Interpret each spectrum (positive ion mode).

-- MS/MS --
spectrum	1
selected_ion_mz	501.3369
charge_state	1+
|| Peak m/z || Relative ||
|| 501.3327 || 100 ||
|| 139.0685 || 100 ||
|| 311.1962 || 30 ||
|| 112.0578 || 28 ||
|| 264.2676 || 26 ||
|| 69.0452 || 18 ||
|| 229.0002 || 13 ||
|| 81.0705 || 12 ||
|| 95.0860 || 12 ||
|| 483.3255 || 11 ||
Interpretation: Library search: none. Formula: undetermined. Losses from the precursor: H2O to 483.3255. By mass alone: 95.0860 C7H11+, 81.0705 C6H9+, 69.0452 C3H5N2+. RT 246 s.

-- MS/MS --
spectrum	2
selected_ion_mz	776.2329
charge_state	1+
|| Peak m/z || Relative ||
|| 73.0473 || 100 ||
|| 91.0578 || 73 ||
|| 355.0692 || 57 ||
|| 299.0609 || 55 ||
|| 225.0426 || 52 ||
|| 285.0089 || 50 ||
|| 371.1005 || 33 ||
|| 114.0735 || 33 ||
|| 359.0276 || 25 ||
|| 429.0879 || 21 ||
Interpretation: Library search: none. Formula: undetermined. RT 264 s.

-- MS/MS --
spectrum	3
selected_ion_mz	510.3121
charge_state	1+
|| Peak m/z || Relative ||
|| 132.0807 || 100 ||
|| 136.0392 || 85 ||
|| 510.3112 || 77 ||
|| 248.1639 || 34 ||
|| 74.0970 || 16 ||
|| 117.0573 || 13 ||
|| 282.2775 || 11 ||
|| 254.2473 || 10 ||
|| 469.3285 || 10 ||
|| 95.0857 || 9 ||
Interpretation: C33H40N3O2+; most likely C33H39N3O2 as [M+H]+. No structure assigned. Class: Phenol ethers. Confidence 0.95. RT 243 s.
Fragment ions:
  74.0970 C4H12N+
  95.0857 C7H11+
  117.0573 C8H7N+•
  132.0807 C9H10N+
  136.0392 C7H6NO2+
  510.3112 precursor
Possible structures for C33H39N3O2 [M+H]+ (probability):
  Cyasorb, CCCCCCCCOc1ccc(-c2nc(-c3ccc(C)cc3C)nc(-c3ccc(C)cc3C)n2)c(O)c1 (0.30)
  CCCCC(CC)COc1ccc(-c2nc(-c3ccc(C)cc3C)nc(-c3ccc(C)cc3C)n2)c(O)c1 (0.04)
  something else (0.66)

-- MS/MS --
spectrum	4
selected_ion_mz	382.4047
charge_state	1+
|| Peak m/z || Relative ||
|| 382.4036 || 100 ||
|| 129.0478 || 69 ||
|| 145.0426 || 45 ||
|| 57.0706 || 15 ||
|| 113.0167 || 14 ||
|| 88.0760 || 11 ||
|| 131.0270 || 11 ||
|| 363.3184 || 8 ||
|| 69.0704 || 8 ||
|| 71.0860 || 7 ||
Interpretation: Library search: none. Formula: undetermined. By mass alone: 88.0760 C4H10NO+, 71.0860 C5H11+, 69.0704 C5H9+, 57.0706 C4H9+. RT 242 s.

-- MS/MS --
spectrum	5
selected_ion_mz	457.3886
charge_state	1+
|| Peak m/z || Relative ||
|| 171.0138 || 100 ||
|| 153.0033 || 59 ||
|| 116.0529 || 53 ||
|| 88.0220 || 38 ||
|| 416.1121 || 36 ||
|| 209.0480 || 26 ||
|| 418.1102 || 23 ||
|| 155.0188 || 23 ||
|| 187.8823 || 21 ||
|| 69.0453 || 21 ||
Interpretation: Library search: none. Formula: undetermined. By mass alone: 69.0453 C3H5N2+. RT 258 s.

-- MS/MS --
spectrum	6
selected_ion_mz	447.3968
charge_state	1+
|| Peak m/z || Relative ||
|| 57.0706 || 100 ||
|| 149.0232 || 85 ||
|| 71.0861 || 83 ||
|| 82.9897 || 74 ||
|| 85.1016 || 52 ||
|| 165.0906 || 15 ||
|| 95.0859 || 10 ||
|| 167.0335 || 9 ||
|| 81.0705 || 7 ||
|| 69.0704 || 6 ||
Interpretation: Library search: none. Formula: undetermined. By mass alone: 95.0859 C7H11+, 85.1016 C6H13+, 81.0705 C6H9+, 71.0861 C5H11+, 69.0704 C5H9+, 57.0706 C4H9+. RT 251 s.

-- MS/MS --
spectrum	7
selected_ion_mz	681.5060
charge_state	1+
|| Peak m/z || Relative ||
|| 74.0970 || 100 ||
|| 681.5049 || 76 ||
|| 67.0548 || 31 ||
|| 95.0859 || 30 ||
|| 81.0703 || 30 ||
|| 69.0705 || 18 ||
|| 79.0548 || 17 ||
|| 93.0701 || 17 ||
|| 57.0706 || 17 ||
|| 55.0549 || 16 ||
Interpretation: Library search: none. Formula: undetermined. By mass alone: 95.0859 C7H11+, 93.0701 C7H9+, 81.0703 C6H9+, 79.0548 C6H7+, 74.0970 C4H12N+, 69.0705 C5H9+, 67.0548 C5H7+, 57.0706 C4H9+, 55.0549 C4H7+. RT 239 s.

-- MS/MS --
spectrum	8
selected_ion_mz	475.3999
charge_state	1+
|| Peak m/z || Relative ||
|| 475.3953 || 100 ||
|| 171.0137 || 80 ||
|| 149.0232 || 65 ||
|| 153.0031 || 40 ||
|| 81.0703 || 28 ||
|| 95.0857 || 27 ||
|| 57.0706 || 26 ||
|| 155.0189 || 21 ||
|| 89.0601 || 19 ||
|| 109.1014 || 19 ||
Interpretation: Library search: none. Formula: undetermined. By mass alone: 109.1014 C8H13+, 95.0857 C7H11+, 89.0601 C4H9O2+, 81.0703 C6H9+, 57.0706 C4H9+. Possible markers: 89.0601 (polyethylene glycol unit). RT 258 s.

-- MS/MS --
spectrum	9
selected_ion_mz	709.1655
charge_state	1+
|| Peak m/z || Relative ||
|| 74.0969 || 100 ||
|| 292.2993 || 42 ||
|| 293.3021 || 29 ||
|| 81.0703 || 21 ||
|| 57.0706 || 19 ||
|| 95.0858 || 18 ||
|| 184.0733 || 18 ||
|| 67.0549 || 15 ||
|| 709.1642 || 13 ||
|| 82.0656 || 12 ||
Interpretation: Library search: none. Formula: undetermined. By mass alone: 95.0858 C7H11+, 82.0656 C5H8N+, 81.0703 C6H9+, 74.0969 C4H12N+, 67.0549 C5H7+, 57.0706 C4H9+. RT 242 s.

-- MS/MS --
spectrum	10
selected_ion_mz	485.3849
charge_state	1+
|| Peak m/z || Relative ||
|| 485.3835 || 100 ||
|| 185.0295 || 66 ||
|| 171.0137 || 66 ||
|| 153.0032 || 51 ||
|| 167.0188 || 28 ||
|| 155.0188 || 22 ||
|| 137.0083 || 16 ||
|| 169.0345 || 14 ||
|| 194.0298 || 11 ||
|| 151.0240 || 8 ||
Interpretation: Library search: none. Formula: undetermined. RT 257 s.

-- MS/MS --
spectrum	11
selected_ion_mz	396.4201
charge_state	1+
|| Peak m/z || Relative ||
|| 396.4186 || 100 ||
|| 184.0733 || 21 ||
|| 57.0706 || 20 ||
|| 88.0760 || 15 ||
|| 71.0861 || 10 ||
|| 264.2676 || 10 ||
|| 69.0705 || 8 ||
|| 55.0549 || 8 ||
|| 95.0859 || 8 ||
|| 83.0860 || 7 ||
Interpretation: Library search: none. Formula: undetermined. By mass alone: 95.0859 C7H11+, 88.0760 C4H10NO+, 83.0860 C6H11+, 71.0861 C5H11+, 69.0705 C5H9+, 57.0706 C4H9+, 55.0549 C4H7+. RT 249 s.

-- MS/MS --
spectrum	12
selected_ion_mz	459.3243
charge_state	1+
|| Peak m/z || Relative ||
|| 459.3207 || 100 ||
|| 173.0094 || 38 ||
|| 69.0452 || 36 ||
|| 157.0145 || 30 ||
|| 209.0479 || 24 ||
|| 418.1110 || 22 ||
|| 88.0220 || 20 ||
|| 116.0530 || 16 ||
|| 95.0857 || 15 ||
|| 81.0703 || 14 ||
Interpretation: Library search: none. Formula: undetermined. By mass alone: 95.0857 C7H11+, 81.0703 C6H9+, 69.0452 C3H5N2+. RT 252 s.

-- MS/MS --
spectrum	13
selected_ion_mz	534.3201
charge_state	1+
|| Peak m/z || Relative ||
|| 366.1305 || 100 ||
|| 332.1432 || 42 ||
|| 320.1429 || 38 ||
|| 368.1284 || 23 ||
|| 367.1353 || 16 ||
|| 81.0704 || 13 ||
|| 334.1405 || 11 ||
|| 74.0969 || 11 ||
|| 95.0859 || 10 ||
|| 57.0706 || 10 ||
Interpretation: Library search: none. Formula: undetermined. By mass alone: 95.0859 C7H11+, 81.0704 C6H9+, 74.0969 C4H12N+, 57.0706 C4H9+. RT 249 s.

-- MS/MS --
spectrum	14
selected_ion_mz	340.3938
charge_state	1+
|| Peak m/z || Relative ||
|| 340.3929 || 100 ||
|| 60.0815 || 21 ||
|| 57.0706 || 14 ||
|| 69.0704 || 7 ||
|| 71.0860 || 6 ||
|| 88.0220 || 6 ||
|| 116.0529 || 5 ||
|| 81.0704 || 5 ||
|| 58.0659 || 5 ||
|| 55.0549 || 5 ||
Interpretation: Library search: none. Candidate ion formulas, none certain: C23H50N+, score 0.70. Under C23H50N+: fragment formulas: 71.0860 C5H11+, 69.0704 C5H9+, 60.0815 C3H10N+, 58.0659 C3H8N+, 57.0706 C4H9+, 55.0549 C4H7+. RT 259 s.

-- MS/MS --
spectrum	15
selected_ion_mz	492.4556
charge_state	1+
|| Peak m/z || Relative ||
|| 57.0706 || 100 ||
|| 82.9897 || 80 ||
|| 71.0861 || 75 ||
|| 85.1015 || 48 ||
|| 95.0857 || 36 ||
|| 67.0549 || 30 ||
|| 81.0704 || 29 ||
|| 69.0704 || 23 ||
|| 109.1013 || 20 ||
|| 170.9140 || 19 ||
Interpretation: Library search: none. Formula: undetermined. By mass alone: 109.1013 C8H13+, 95.0857 C7H11+, 85.1015 C6H13+, 81.0704 C6H9+, 71.0861 C5H11+, 69.0704 C5H9+, 67.0549 C5H7+, 57.0706 C4H9+. RT 256 s.

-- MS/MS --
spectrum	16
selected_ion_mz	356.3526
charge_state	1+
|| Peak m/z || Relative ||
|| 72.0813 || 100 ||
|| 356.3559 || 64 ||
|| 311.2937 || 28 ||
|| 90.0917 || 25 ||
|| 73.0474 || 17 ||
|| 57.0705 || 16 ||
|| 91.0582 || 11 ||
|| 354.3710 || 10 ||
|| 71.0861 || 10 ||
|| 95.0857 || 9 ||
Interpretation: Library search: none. Candidate ion formulas, none certain: C22H46NO2+, score 0.41. By mass alone: 95.0857 C7H11+, 90.0917 C4H12NO+, 72.0813 C4H10N+, 71.0861 C5H11+, 57.0705 C4H9+. RT 241 s.

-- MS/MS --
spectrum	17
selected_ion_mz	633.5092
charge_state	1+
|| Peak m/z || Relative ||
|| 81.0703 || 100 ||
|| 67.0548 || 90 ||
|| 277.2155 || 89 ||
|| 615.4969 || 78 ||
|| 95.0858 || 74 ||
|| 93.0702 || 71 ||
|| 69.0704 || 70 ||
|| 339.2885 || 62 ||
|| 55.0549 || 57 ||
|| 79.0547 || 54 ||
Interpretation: Tentative composition C39H69O6+. RT 242 s.
Fragment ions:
  55.0549 C4H7+
  67.0548 C5H7+
  69.0704 C5H9+
  79.0547 C6H7+
  81.0703 C6H9+
  93.0702 C7H9+
  95.0858 C7H11+

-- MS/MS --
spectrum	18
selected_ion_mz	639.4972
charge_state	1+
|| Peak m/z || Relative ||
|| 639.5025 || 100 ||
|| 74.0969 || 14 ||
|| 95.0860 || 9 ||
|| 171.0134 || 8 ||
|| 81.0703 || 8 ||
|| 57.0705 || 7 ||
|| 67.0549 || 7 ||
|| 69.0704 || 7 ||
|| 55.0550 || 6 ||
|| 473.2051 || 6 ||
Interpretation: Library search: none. Formula: undetermined. By mass alone: 95.0860 C7H11+, 81.0703 C6H9+, 74.0969 C4H12N+, 69.0704 C5H9+, 67.0549 C5H7+, 57.0705 C4H9+, 55.0550 C4H7+. RT 264 s.

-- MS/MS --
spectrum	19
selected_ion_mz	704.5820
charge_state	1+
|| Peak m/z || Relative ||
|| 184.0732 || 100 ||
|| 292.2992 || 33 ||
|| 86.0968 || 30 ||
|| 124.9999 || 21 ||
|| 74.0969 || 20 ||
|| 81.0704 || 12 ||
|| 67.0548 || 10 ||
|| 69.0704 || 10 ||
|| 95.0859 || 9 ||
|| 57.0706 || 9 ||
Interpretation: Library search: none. Formula: undetermined. By mass alone: 95.0859 C7H11+, 86.0968 C5H12N+, 81.0704 C6H9+, 74.0969 C4H12N+, 69.0704 C5H9+, 67.0548 C5H7+, 57.0706 C4H9+. RT 248 s.

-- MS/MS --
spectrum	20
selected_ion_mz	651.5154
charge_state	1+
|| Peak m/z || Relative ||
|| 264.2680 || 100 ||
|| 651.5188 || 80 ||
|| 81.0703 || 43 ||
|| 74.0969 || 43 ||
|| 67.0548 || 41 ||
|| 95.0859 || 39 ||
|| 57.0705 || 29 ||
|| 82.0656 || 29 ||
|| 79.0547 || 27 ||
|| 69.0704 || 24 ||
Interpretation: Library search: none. Formula: undetermined. By mass alone: 95.0859 C7H11+, 82.0656 C5H8N+, 81.0703 C6H9+, 79.0547 C6H7+, 74.0969 C4H12N+, 69.0704 C5H9+, 67.0548 C5H7+, 57.0705 C4H9+. RT 260 s.

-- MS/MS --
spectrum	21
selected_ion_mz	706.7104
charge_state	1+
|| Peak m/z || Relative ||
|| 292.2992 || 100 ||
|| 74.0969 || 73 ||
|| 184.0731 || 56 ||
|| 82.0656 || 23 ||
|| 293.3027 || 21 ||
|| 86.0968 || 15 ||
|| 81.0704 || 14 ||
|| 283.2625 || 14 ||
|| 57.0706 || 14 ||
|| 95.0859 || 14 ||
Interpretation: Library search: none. Formula: undetermined. By mass alone: 95.0859 C7H11+, 86.0968 C5H12N+, 82.0656 C5H8N+, 81.0704 C6H9+, 74.0969 C4H12N+, 57.0706 C4H9+. RT 247 s.

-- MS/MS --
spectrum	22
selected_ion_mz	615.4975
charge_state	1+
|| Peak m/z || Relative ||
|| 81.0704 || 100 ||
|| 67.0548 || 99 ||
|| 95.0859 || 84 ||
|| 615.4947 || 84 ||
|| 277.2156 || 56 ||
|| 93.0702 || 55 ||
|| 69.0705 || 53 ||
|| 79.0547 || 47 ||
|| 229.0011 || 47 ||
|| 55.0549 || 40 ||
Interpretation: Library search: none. Candidate ion formulas, none certain: C34H67N2O7+, score 0.14. By mass alone: 95.0859 C7H11+, 93.0702 C7H9+, 81.0704 C6H9+, 79.0547 C6H7+, 69.0705 C5H9+, 67.0548 C5H7+, 55.0549 C4H7+. RT 243 s.

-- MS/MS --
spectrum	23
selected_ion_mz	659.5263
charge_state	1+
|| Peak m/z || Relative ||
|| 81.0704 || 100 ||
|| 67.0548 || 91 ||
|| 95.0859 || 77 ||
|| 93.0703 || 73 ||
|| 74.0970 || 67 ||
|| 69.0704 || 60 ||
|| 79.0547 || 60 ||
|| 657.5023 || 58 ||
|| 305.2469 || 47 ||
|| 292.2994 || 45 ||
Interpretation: Tentative composition C41H71O6+. Confidence 0.66. RT 239 s.
Fragment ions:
  67.0548 C5H7+
  69.0704 C5H9+
  79.0547 C6H7+
  81.0704 C6H9+
  93.0703 C7H9+
  95.0859 C7H11+
  305.2469 C20H33O2+

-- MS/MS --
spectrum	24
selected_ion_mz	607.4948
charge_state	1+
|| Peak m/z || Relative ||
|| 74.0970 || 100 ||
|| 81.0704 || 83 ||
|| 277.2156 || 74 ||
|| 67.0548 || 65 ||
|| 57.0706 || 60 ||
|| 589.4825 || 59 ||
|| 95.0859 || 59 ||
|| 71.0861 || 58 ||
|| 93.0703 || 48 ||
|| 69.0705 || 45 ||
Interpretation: Composition C37H67O6+; not identified further. Confidence 1.00. RT 236 s.
Fragment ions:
  57.0706 C4H9+
  67.0548 C5H7+
  69.0705 C5H9+
  71.0861 C5H11+
  81.0704 C6H9+
  93.0703 C7H9+
  95.0859 C7H11+
  277.2156 C18H29O2+
  589.4825 C37H65O5+

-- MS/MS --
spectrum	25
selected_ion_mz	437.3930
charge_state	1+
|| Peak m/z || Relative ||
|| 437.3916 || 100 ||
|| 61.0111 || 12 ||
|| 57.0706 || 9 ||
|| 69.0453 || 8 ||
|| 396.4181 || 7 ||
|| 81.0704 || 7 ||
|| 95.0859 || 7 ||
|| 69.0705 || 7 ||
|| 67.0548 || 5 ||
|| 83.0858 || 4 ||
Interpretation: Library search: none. Candidate ion formulas, none certain: C27H53N2S+, score 0.36. By mass alone: 95.0859 C7H11+, 83.0858 C6H11+, 81.0704 C6H9+, 69.0705 C5H9+, 69.0453 C3H5N2+, 67.0548 C5H7+, 57.0706 C4H9+. RT 250 s.

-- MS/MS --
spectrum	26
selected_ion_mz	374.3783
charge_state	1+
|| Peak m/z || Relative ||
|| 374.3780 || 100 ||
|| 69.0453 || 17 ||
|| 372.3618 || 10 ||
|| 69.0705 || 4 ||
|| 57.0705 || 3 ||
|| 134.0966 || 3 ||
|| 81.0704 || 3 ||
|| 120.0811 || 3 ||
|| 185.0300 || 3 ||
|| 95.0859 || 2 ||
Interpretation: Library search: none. Formula: undetermined. By mass alone: 134.0966 C9H12N+, 120.0811 C8H10N+, 95.0859 C7H11+, 81.0704 C6H9+, 69.0705 C5H9+, 69.0453 C3H5N2+, 57.0705 C4H9+. Possible markers: 120.0811 (phenylalanine immonium). RT 254 s.

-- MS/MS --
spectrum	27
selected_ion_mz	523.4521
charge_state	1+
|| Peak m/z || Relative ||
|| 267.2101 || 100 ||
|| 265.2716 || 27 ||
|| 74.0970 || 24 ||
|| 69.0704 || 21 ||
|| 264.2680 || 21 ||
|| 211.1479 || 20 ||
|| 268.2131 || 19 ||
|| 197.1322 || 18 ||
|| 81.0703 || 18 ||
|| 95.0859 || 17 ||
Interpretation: Composition C36H59O2+; not identified further. Confidence 0.96. RT 252 s.
Fragment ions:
  69.0704 C5H9+
  81.0703 C6H9+
  95.0859 C7H11+
  197.1322 C15H17+
  211.1479 C16H19+
Possible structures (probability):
  CCCCCCCCCCCCCCCC(=O)OCC=C(C)C=CC=C(C)C#CC1=C(C)CCCC1(C)C as [M+H]+ (in silico) (0.07)
  CCCCCCCCCCCCCCCC(=O)OCC=C(C)C(O)C#CC(C)=CCC1=C(C)CCCC1(C)C as [M+H-H2O]+ (0.03)
  something else (0.90)

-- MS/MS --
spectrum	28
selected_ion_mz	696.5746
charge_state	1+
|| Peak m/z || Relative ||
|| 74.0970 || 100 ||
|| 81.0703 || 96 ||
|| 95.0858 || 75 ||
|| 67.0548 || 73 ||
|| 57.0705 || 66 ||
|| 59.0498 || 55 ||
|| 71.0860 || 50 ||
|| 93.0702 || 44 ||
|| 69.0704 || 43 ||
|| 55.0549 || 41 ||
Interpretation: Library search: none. Formula: undetermined. By mass alone: 95.0858 C7H11+, 93.0702 C7H9+, 81.0703 C6H9+, 74.0970 C4H12N+, 71.0860 C5H11+, 69.0704 C5H9+, 67.0548 C5H7+, 59.0498 C3H7O+, 57.0705 C4H9+, 55.0549 C4H7+. RT 240 s.

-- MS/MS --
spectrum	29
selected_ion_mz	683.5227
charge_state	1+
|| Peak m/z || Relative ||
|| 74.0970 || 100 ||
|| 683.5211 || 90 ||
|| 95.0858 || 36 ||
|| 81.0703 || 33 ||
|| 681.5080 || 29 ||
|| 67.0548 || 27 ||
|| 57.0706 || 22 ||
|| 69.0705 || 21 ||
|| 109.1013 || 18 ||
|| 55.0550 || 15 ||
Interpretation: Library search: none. Candidate ion formulas, none certain: C38H71N2O8+, score 0.13. By mass alone: 109.1013 C8H13+, 95.0858 C7H11+, 81.0703 C6H9+, 74.0970 C4H12N+, 69.0705 C5H9+, 67.0548 C5H7+, 57.0706 C4H9+, 55.0550 C4H7+. RT 250 s.

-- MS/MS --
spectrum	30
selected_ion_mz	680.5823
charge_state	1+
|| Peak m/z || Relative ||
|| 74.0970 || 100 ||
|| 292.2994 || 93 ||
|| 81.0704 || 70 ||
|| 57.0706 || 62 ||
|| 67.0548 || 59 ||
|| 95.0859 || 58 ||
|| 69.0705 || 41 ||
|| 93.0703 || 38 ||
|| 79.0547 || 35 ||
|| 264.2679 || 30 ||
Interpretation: Tentative composition C41H78NO6+. Confidence 0.57. RT 249 s.
Fragment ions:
  57.0706 C4H9+
  67.0548 C5H7+
  69.0705 C5H9+
  79.0547 C6H7+
  81.0704 C6H9+
  93.0703 C7H9+
  95.0859 C7H11+
  292.2994 C20H38N+

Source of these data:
Instrument: Q Exactive Plus
Preparation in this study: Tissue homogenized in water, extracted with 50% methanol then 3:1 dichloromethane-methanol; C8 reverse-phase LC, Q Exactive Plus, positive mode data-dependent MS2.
Run type: standard
Method: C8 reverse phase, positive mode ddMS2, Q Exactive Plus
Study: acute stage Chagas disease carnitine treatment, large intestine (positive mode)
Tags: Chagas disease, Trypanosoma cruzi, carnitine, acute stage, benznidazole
